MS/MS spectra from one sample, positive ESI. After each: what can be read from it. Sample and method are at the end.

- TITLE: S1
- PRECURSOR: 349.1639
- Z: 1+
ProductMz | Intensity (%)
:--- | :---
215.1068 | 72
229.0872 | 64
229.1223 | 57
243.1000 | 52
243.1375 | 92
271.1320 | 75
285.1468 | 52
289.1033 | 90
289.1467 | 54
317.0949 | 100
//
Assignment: Tentative composition C19H25O6+. This spectrum alone may not be enough to confirm it. Eluted at 620 s.

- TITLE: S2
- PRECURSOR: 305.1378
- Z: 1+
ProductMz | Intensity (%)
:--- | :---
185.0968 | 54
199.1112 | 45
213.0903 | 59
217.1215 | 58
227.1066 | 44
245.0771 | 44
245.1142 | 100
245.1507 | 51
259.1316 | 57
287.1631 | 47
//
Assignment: Composition C17H21O5+; not identified further. Estimated probability 0.99. Eluted at 629 s.
Peaks:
- 199.1112 C14H15O+
- 213.0903 C14H13O2+ (loss of C3H8O3)
- 217.1215 C14H17O2+ (loss of C3H4O3)
- 227.1066 C15H15O2+ (loss of C2H6O3)
- 259.1316 C16H19O3+ (loss of CH2O2)
Chance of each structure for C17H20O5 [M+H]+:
- Matricarin, CC(=O)OC1CC(C)=C2C(=O)C=C(C)C2C2OC(=O)C(C)C12: 31%
- C=C1CC(OC(C)=O)C2C(=C)C(=O)OC2C2C(C)C(=O)CC12: 3%
- not listed: 66%

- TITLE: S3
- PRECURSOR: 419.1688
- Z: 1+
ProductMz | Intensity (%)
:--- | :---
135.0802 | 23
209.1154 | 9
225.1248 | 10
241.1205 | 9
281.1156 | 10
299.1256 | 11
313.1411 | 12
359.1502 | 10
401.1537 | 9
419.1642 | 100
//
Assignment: Small ions: 135.0802 C9H11O+. No confident formula. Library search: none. Eluted at 633 s.

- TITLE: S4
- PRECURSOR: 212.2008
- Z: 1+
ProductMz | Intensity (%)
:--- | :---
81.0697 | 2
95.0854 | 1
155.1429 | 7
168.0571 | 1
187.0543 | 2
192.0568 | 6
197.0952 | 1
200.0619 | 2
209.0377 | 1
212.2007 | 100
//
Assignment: Composition C13H26NO+; not identified further. Eluted at 674 s.

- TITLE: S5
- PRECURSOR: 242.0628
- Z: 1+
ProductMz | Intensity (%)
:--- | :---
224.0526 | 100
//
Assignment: Likely formula C14H11NOS ([M+H]+, ion C14H12NOS+). A better scan would help confirm this. Estimated probability 0.71. Eluted at 809 s.
Peaks:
- 224.0526 C14H10NS+ (loss of H2O)
Chance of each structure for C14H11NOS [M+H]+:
- 1,3-benzothiazol-2-yl(phenyl)methanol, OC(c1ccccc1)c1nc2ccccc2s1: 18%
- not listed: 82%

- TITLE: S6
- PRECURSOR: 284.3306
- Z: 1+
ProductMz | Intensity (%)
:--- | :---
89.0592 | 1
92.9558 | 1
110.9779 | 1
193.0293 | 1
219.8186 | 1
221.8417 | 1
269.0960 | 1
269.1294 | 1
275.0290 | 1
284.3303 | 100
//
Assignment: Tentative composition C19H42N+. Eluted at 1263 s.

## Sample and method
Source given for the study: environmental samples
Acquired on: Q Exactive
Preparation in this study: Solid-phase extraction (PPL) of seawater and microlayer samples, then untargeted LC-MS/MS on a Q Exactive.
Material: dissolved organic matter
Extract: solid-phase extraction (PPL)
Setting: seaspray mesocosm
Project: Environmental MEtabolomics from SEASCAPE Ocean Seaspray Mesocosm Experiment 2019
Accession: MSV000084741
